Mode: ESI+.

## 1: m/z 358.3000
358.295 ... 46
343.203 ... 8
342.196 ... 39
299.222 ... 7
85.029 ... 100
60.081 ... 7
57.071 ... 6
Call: Fragments with one fitting formula: 85.029 C4H5O2+, 60.081 C3H10N+, 57.071 C4H9+. Commonly read as 85.029 (the acylcarnitine marker), though other structures fit. No confident formula. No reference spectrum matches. RT = 5.7 min

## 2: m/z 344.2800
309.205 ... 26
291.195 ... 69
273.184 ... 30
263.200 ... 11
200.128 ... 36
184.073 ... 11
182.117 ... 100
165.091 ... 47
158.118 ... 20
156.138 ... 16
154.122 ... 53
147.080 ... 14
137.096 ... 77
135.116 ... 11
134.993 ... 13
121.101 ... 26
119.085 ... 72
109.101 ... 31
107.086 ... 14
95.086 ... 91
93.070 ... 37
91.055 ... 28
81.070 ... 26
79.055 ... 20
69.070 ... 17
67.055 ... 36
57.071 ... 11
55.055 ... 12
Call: Tentative composition C19H38NO4+. RT = 5.7 min.
Fragment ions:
  55.055: C4H7+
  57.071: C4H9+
  67.055: C5H7+
  69.070: C5H9+
  79.055: C6H7+
  81.070: C6H9+
  91.055: C7H7+
  93.070: C7H9+
  95.086: C7H11+
  107.086: C8H11+
  109.101: C8H13+
  119.085: C9H11+
  121.101: C9H13+
  135.116: C10H15+
  137.096: C9H13O+
  147.080: C10H11O+
  154.122: C9H16NO+
  156.138: C9H18NO+
  158.118: C8H16NO2+
  165.091: C10H13O2+
  182.117: C10H16NO2+
  200.128: C10H18NO3+
  263.200: C17H27O2+ loss of C2H11NO2

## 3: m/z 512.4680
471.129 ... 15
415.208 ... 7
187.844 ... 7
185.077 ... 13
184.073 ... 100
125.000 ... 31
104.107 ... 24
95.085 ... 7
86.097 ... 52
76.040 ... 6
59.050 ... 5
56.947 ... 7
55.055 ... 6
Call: Fragments with one fitting formula: 104.107 C5H14NO+, 86.097 C5H12N+, 76.040 C2H6NO2+, 59.050 C3H7O+, 55.055 C4H7+. Commonly read as 104.107 (choline), though other structures fit. No confident formula. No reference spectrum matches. RT = 5.7 min

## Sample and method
Organism: Papio
MS platform: Q Exactive
Study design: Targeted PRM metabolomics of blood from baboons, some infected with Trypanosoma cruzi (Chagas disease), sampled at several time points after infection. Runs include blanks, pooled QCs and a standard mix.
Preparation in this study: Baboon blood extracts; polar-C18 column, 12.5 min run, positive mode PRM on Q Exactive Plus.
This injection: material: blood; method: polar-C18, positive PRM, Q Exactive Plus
Dataset: Massive UTEP BB Pos PRM 04192019
